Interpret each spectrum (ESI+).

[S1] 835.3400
	136.0760 179 = C8H10NO+
	138.0933 188
	166.0887 490
	204.0656 873 = C11H10NO3+
	293.0965 264 = C22H13O+
	307.1076 172 = C18H15N2O3+
	323.0999 179 = C13H15N4O6+
	325.1194 239 = C18H17N2O4+
	351.0973 610 = C19H15N2O5+
	352.1005 196
	357.1434 188 = C16H23NO8+•
	366.1204 393 = C17H20NO8+
	367.1342 172
	371.1253 212 = C19H19N2O6+
	383.1235 331 = C20H19N2O6+
	456.1556 225 = C26H22N3O5+
	458.1729 191 = C26H24N3O5+
	519.1970 189 = C25H31N2O10+
	536.2056 265
	550.2173 274
	551.2254 210 = C26H35N2O11+
	611.2537 227
	641.2593 356
	680.2434 463
	681.2520 470 = C34H39N3O12+•
	682.2598 367 = C34H40N3O12+
	713.2791 999 = C37H45O14+
	714.2818 512 = C39H42N2O11+•
What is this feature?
Tentative composition C42H51N4O14+. A better scan would help confirm this. Retention time: 198 s.

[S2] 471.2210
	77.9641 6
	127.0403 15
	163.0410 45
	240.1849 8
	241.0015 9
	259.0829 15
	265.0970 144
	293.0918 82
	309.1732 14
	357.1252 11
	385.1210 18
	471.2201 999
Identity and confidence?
Tentative composition C21H36NaO10+. This ion alone may not settle the call. Retention time: 197 s.

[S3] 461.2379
	79.0554 132 = C6H7+
	81.0712 60
	84.0820 47
	93.0714 192
	95.0869 57
	105.0710 75 = C8H9+
	107.0260 41
	119.0868 71
	123.1181 44 = C9H15+
	129.0711 45 = C10H9+
	133.0661 46 = C9H9O+
	147.1190 200
	161.0976 47
	161.1342 76
	171.1191 199
	207.1407 47
	281.0962 57
	281.1745 999 = C16H25O4+
	282.1835 230 = C16H26O4+•
What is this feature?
Tentative composition C22H37O10+. This ion alone may not settle the call. Retention time: 205 s.

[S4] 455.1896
	85.0294 27 = C4H5O2+
	87.0452 14 = C4H7O2+
	91.0548 345 = C7H7+
	99.0452 14 = C5H7O2+
	127.0401 19 = C6H7O3+
	145.0509 15
	202.1096 15
	233.0483 40
	245.0485 48
	257.0474 17
	293.0858 58 = C9H18NaO9+
	307.1014 14 = C10H20NaO9+
	317.0849 19 = C11H18NaO9+
	335.0912 260
	353.1075 44
	439.1097 19
	455.1884 999 = precursor
What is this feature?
[M+Na]+ of C20H32O10; best candidate, uncertain: 1,4,7,14,17,20-hexaoxacyclohexacosane-8,13,21,26-tetrone, O=C1CCCCC(=O)OCCOCCOC(=O)CCCCC(=O)OCCOCCO1. Likely class: Carboxylic acids and derivatives. This ion alone may not settle the call. Retention time: 194 s.

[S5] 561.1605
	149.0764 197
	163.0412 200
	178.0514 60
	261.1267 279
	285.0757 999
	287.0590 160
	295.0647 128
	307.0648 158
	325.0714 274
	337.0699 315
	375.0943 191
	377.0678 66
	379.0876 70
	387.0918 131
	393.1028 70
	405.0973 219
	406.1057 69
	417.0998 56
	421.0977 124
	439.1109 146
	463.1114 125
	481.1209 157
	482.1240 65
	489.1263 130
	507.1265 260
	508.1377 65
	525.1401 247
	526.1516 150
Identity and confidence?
Ion C27H29O13+, likely [M+H]+ of C27H28O13; structure open. Retention time: 194 s.

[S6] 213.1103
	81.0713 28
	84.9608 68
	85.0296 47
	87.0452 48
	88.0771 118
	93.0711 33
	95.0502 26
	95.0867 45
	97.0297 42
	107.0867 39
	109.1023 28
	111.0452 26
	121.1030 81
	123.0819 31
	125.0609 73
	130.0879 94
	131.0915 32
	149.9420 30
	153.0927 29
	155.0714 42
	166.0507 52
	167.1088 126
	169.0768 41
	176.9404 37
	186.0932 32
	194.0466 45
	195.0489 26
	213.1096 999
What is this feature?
Tentative composition C9H18NaO4+. This ion alone may not settle the call. Retention time: 198 s.

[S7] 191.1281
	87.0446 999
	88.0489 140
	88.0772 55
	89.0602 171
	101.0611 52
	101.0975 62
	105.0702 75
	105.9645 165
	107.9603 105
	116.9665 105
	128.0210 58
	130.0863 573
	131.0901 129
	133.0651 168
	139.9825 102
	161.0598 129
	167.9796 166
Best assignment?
Ion C9H19O4+, likely [M+H]+ of C9H18O4; structure open. Some main peaks are unassigned, so the spectrum may be mixed. Retention time: 201 s.

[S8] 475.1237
	91.0548 999 = C7H7+
	92.0590 90
	133.0663 88
	163.0411 77
	191.0367 78
	233.0444 105 = C12H9O5+
	239.0717 55 = C15H11O3+
	245.0481 64
	257.0854 82
	287.0566 43 = C15H11O6+
	293.0809 188 = C18H13O4+
	311.0915 107 = C18H15O5+
	335.0914 492 = C20H15O5+
	336.1014 100
	353.1081 103
	439.1110 73
Identity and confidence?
Tentative composition C23H23O11+. Retention time: 199 s.

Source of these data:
Organism or sample type: Zea mays
Instrument: Q-Exactive
Health: healthy
Method: Q-Exactive LC-MS/MS
Title: 3D-Maize I
